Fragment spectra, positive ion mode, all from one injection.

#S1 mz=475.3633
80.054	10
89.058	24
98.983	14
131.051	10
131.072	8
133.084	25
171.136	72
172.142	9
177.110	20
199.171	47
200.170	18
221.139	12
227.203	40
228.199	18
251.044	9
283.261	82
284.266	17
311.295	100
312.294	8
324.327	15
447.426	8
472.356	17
Best ion formula, uncertain: C26H51O7+. A better scan would help confirm this. tR 7.9 min.

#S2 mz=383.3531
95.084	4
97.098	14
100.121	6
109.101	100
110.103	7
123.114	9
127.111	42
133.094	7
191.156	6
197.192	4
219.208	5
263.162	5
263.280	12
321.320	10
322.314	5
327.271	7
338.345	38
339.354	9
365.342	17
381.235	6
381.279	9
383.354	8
Ion C24H47O3+, likely [M+H]+ of C24H46O3; structure open. Confidence 0.75. tR 7.8 min.
Peaks:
109.101 C8H13+
127.111 C8H15O+
365.342 C24H45O2+
383.354 C24H47O3+ (precursor)

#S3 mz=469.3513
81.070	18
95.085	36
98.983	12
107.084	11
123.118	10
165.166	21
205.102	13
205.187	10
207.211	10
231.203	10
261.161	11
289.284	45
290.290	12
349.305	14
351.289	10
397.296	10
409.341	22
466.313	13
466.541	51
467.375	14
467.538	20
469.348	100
By mass alone: 95.085 C7H11+, 81.070 C6H9+. tR 7.8 min.

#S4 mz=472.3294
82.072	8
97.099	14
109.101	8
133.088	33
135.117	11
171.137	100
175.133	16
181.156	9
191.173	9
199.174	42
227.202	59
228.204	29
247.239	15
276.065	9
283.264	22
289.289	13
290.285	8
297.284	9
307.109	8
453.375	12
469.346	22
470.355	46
Best ion formula, uncertain: C22H50NO7S+. The call may need more than this one scan. tR 7.8 min.

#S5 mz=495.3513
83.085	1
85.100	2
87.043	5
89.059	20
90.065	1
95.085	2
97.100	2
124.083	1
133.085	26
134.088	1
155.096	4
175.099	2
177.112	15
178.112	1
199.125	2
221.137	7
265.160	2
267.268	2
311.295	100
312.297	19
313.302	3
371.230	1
By mass alone: 89.059 C4H9O2+, 87.043 C4H7O2+. tR 7.9 min.

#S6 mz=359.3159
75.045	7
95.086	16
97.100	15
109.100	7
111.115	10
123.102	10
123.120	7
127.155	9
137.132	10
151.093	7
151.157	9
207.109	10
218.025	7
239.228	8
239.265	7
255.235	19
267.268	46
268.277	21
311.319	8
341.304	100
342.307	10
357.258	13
Composition C21H43O4+; not identified further. A better scan would help confirm this. Confidence 0.98. tR 7.8 min.
Peaks:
75.045 C3H7O2+
95.086 C7H11+
97.100 C7H13+
109.100 C8H13+
137.132 C10H17+
267.268 C18H35O+
341.304 C21H41O3+

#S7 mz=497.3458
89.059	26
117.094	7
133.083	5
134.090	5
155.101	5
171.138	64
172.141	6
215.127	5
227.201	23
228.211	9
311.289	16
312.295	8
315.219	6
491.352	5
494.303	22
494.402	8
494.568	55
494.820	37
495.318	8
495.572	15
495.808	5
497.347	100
Best ion formula, uncertain: C28H49O7+. A better scan would help confirm this. tR 7.8 min.

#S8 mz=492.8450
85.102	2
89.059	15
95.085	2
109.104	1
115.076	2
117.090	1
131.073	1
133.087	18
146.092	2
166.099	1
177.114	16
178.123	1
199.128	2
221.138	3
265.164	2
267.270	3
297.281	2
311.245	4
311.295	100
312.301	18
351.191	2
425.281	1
By mass alone: 89.059 C4H9O2+. tR 7.9 min.

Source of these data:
Sample origin: Homo sapiens
MS platform: maXis
Study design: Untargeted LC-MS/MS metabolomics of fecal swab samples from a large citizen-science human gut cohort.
Material: feces
Extract: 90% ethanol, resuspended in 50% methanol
Clinical group: unhealthy (not otherwise specified)
Dataset: AmericanGut3K dataset
